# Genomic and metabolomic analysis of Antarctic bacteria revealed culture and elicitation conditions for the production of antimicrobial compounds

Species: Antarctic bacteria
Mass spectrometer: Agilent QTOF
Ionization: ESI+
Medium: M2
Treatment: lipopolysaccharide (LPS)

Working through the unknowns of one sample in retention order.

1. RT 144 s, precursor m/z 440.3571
55.053(24) "C4H7+"
57.069(100) "C4H9+"
58.072(13)
68.047(6)
69.069(5) "C5H9+"
71.084(39) "C5H11+"
83.084(10) "C6H11+"
85.101(17) "C6H13+"
89.062(26)
90.065(19)
92.049(11)
95.083(17)
96.992(12) "C4HO3+"
97.098(15)
117.055(9) "C5H9O3+"
126.089(7)
130.060(20)
132.052(11)
144.076(13)
146.065(6)
164.067(19)
166.062(10)
182.085(12)
183.081(7)
220.087(11)
223.128(6)
261.068(11)
269.951(5)
What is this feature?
C22H50NO7+; most likely C22H46O7 as [M+NH4]+. No structure assigned. This scan alone may not settle the call.
Chance of each structure for C22H46O7 [M+NH4]+: 0.47 CCCCCCCCCCOCCOCCOCCOCCOCCOCCO; 0.04 CC(C)CCCCCCCOCCOCCOCCOCCOCCOCCO; 0.49 other

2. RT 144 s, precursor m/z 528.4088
55.053(23) "C4H7+"
56.048(12)
57.069(100) "C4H9+"
69.069(8) "C5H9+"
70.064(31)
71.085(19) "C5H11+"
72.088(7)
73.064(5) "C4H9O+"
74.994(12)
81.067(9)
84.077(9)
85.101(28) "C6H13+"
88.078(9)
89.058(65) "C4H9O2+"
94.064(10)
103.058(7)
129.052(5)
132.085(9)
146.091(6)
210.088(5)
219.064(7)
247.127(5)
256.279(5)
261.134(5) "C12H21O6+"
297.140(16)
356.220(9)
384.108(7)
475.814(5)
Annotation?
Ion formula probably C26H58NO9+.

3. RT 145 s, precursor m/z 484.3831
55.053(31) "C4H7+"
56.056(6)
57.069(100) "C4H9+"
58.069(4)
61.027(10)
67.053(4) "C5H7+"
70.062(5)
71.086(15) "C5H11+"
73.066(3)
78.042(4)
83.081(8)
88.039(4)
89.056(13)
90.064(3)
116.049(6)
132.060(6)
135.054(8)
137.041(3)
155.090(3)
192.788(8)
198.076(5)
213.959(5)
220.107(5)
236.124(5)
253.100(4)
269.111(4)
286.126(7)
311.109(4)
Annotation?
C24H54NO8+; most likely C24H50O8 as [M+NH4]+. No structure assigned. Class: Organooxygen compounds.
Chance of each structure for C24H50O8 [M+NH4]+: 0.50 CCCCCCCCCCOCCOCCOCCOCCOCCOCCOCCO; 0.05 CC(C)CCCCCCCOCCOCCOCCOCCOCCOCCOCCO; 0.04 CCCCCCCCOCCOCCOCCOCCOCCOCCOCCOCC; 0.41 other

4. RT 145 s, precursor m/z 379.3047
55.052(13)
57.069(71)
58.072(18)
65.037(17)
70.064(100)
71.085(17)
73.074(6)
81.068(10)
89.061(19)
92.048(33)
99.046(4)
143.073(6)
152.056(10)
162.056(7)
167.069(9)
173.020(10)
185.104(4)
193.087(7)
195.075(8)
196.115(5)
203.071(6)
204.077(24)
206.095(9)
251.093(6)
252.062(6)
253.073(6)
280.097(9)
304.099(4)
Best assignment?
By mass alone: 73.074 C3H9N2+, 71.085 C5H11+, 70.064 C4H8N+, 57.069 C4H9+.

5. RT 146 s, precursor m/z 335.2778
51.023(8) "C4H3+"
55.053(18) "C4H7+"
56.053(3)
57.070(100) "C4H9+"
71.089(4)
89.057(22)
103.054(17) "C8H7+"
107.061(9)
133.063(17)
139.052(5)
142.074(5)
154.062(6)
237.093(15)
254.108(4)
Best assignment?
C18H39O5+; most likely C18H38O5 as [M+H]+. No structure assigned. Class: Organooxygen compounds.
Chance of each structure for C18H38O5 [M+H]+: 0.18 2-[2-[2-(2-decoxyethoxy)ethoxy]ethoxy]ethanol, CCCCCCCCCCOCCOCCOCCOCCO; 0.05 1-[2-[2-[2-(2-butoxyethoxy)ethoxy]ethoxy]ethoxy]hexane, CCCCCCOCCOCCOCCOCCOCCCC; 0.03 2-[2-[2-[2-(4-methylnonoxy)ethoxy]ethoxy]ethoxy]ethanol, CCCCCC(C)CCCOCCOCCOCCOCCO; 0.74 other

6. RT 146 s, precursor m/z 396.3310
55.053(48) "C4H7+"
56.059(21)
57.070(100) "C4H9+"
59.077(7)
71.084(12) "C5H11+"
80.061(2)
84.078(18)
94.025(6)
95.033(14) "C2H7O4+"
119.085(33) "C9H11+"
122.149(8)
127.050(7)
130.065(14)
133.099(11) "C10H13+"
141.061(5)
155.081(8)
167.072(8)
168.078(10)
182.058(13)
184.069(9)
196.967(5)
219.090(4)
230.172(6)
241.100(21)
270.082(9)
327.201(6)
349.176(4)
What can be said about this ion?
C20H46NO6+; most likely C20H42O6 as [M+NH4]+. No structure assigned. Class: Organooxygen compounds. This scan alone may not settle the call.

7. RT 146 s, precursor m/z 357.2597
55.017(14) "C3H3O+"
55.053(100) "C4H7+"
57.070(31) "C4H9+"
67.053(24) "C5H7+"
69.066(18)
73.066(18) "C4H9O+"
75.020(7)
77.038(30) "C6H5+"
81.070(19) "C6H9+"
92.058(7)
93.065(29)
95.084(17) "C7H11+"
115.048(4)
132.080(25)
154.070(8)
157.084(27)
167.072(3)
170.102(8)
189.094(3)
206.078(20)
210.118(7)
243.084(19)
282.113(16)
313.133(13)
313.174(15)
326.176(7)
Annotation?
C20H37O5+; most likely C20H36O5 as [M+H]+. No structure assigned. This scan alone may not settle the call.

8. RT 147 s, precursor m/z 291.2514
50.016(33)
53.038(100) "C4H5+"
53.060(1)
55.054(40) "C4H7+"
57.068(50) "C4H9+"
65.039(15) "C5H5+"
67.053(26) "C5H7+"
78.034(16)
79.055(28) "C6H7+"
80.045(16)
82.040(12)
108.053(6)
132.926(19)
152.062(6)
205.079(5)
270.131(12)
283.897(15)
What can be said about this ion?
Ion formula probably C16H35O4+. This scan alone may not settle the call.

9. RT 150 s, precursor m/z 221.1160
51.021(16) "C4H3+"
53.035(12)
55.015(11)
65.038(29) "C5H5+"
66.043(13)
75.021(13)
77.039(100) "C6H5+"
78.014(4)
78.042(12)
79.053(13) "C6H7+"
89.040(3)
90.042(15)
91.052(35)
92.054(9)
93.072(2)
102.039(7)
103.053(31) "C8H7+"
105.068(6)
115.051(30)
116.066(7)
117.069(19) "C9H9+"
119.046(2)
128.066(7)
131.044(5)
132.059(8)
139.059(3)
164.056(8)
204.077(7)
Which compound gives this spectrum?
C13H17O3+; most likely C13H16O3 as [M+H]+. No structure assigned. This scan alone may not settle the call.

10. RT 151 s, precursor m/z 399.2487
55.054(19) "C4H7+"
56.048(7)
57.070(100) "C4H9+"
58.073(15)
72.043(4)
80.977(5)
81.061(4)
82.068(3)
83.085(4)
93.054(7) "C3H9O3+"
98.988(32)
105.068(9)
106.063(5)
107.051(6)
120.076(7)
142.069(5)
157.070(5)
163.047(5)
167.071(13) "C9H11O3+"
168.080(4)
175.134(5)
183.097(4)
195.090(5)
199.129(9)
207.092(5)
208.098(4)
217.076(4)
342.180(3)
Best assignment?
[M+H]+ of C18H39O7P; best candidate, uncertain: Tri(butoxyethyl)phosphate, CCCCOCCOP(=O)(OCCOCCCC)OCCOCCCC. Class: Organic phosphoric acids and derivatives.
Chance of each structure for C18H39O7P [M+H]+: 0.58 Tri(butoxyethyl)phosphate, CCCCOCCOP(=O)(OCCOCCCC)OCCOCCCC; 0.11 tris[2-[(2-methylpropan-2-yl)oxy]ethyl] phosphate, CC(C)(C)OCCOP(=O)(OCCOC(C)(C)C)OCCOC(C)(C)C; 0.31 other

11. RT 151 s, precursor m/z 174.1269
50.015(13)
51.023(88) "C4H3+"
52.031(8)
61.006(6)
63.022(10) "C5H3+"
64.030(9)
65.038(49) "C5H5+"
75.021(17)
76.028(7)
77.037(100) "C6H5+"
78.041(14)
89.037(69) "C7H5+"
90.044(14)
91.054(13) "C7H7+"
101.035(5)
102.045(19)
103.053(9) "C8H7+"
115.053(24) "C9H7+"
116.055(11)
117.061(17)
126.044(10)
127.045(5)
128.062(12)
130.065(11) "C9H8N+"
131.046(15)
139.049(10)
143.072(10)
144.069(8)
What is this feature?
[M+H]+ of C12H15N; best candidate, uncertain: 2,2,4-Trimethyl-1,2-dihydroquinoline, CC1=CC(C)(C)Nc2ccccc21.
Chance of each structure for C12H15N [M+H]+: 0.55 2,2,4-Trimethyl-1,2-dihydroquinoline, CC1=CC(C)(C)Nc2ccccc21; 0.45 other

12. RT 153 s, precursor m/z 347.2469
65.037(13) "C5H5+"
77.038(37) "C6H5+"
91.053(70) "C7H7+"
103.055(16) "C8H7+"
105.068(10) "C8H9+"
106.064(48) "C7H8N+"
115.054(20) "C9H7+"
117.056(69)
118.066(44) "C8H8N+"
119.068(19)
127.053(9) "C10H7+"
130.063(76)
132.078(34)
134.095(19) "C9H12N+"
135.086(8)
141.070(12) "C11H9+"
142.081(7)
143.070(36)
144.080(100) "C10H10N+"
145.082(23)
157.087(8)
158.095(86) "C11H12N+"
159.099(45)
182.095(14) "C13H12N+"
204.077(9)
218.088(12)
219.094(12)
287.149(8)
What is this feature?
Ion formula probably C24H31N2+.
Chance of each structure for C24H30N2 [M+H]+: 0.16 CC1=CC(C)(C)Nc2ccc(C3(C)CC(C)(C)Nc4ccccc43)cc21; 0.84 other

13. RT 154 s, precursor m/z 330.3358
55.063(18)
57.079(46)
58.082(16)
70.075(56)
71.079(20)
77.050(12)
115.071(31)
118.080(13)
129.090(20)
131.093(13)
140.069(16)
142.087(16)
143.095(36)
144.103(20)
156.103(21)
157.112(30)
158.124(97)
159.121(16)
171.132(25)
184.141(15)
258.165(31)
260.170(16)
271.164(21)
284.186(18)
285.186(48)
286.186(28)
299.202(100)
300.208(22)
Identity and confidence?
Ion formula probably C20H44NO2+. This scan alone may not settle the call. Much of the strong signal is not assigned to this ion.

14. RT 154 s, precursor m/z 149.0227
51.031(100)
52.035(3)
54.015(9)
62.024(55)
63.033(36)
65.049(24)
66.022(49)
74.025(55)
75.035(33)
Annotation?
Ion formula probably C8H5O3+. This scan alone may not settle the call. Much of the strong signal is not assigned to this ion.

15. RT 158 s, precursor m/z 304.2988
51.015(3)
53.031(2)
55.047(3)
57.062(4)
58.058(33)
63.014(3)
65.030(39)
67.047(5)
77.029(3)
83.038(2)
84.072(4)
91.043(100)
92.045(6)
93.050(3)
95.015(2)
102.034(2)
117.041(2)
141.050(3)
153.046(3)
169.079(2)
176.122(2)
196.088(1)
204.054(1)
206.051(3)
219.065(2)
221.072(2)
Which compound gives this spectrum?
Ion formula probably C21H38N+.

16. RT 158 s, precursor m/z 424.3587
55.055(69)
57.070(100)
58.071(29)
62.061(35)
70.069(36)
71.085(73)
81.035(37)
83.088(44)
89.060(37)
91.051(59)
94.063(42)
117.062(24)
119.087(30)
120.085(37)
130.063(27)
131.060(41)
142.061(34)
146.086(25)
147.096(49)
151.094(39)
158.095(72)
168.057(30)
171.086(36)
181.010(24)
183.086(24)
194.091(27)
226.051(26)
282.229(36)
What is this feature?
Ion formula probably C22H50NO6+. This scan alone may not settle the call.

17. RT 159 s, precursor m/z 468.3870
55.017(7) "C3H3O+"
55.053(27) "C4H7+"
57.070(100) "C4H9+"
70.062(5)
71.084(30) "C5H11+"
72.091(13)
73.064(5) "C4H9O+"
89.057(8)
90.059(13)
100.069(5)
103.054(9) "C8H7+"
119.087(6) "C9H11+"
129.074(5)
130.063(30)
131.066(10)
141.102(7)
144.080(5)
154.067(7)
157.072(7)
158.058(24)
210.113(6)
233.081(5)
244.110(6)
250.151(4)
271.123(5)
292.190(5)
310.148(9)
425.716(6)
Best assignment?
Ion formula probably C24H54NO7+.

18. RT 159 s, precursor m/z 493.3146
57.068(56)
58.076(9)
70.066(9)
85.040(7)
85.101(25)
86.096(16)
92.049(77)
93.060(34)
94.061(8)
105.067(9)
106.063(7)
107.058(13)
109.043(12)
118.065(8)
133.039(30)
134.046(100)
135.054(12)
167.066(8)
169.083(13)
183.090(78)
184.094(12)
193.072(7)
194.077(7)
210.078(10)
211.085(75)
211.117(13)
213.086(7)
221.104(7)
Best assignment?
By mass alone: 118.065 C8H8N+, 86.096 C5H12N+, 85.101 C6H13+, 85.040 C3H5N2O+, 70.066 C4H8N+, 57.068 C4H9+.

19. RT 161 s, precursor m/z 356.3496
53.038(10) "C4H5+"
55.053(100) "C4H7+"
57.068(4)
65.035(5)
66.045(6)
67.054(15) "C5H7+"
68.046(3)
69.032(4)
69.069(21) "C5H9+"
70.064(22) "C4H8N+"
72.079(4)
73.044(6)
79.051(5)
80.056(3)
88.074(4)
92.052(5)
105.057(5)
119.085(4)
131.073(4)
143.068(3)
144.075(4)
150.019(3)
159.098(3)
174.035(3)
185.100(3)
257.104(4)
260.129(3)
311.161(4)
Annotation?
Tentatively n-oleyldiethanolamine, CCCCCCCCC=CCCCCCCCCN(CCO)CCO or a related isomer (C22H45NO2, [M+H]+).
Chance of each structure for C22H45NO2 [M+H]+: 0.70 n-oleyldiethanolamine, CCCCCCCCC=CCCCCCCCCN(CCO)CCO; 0.30 other
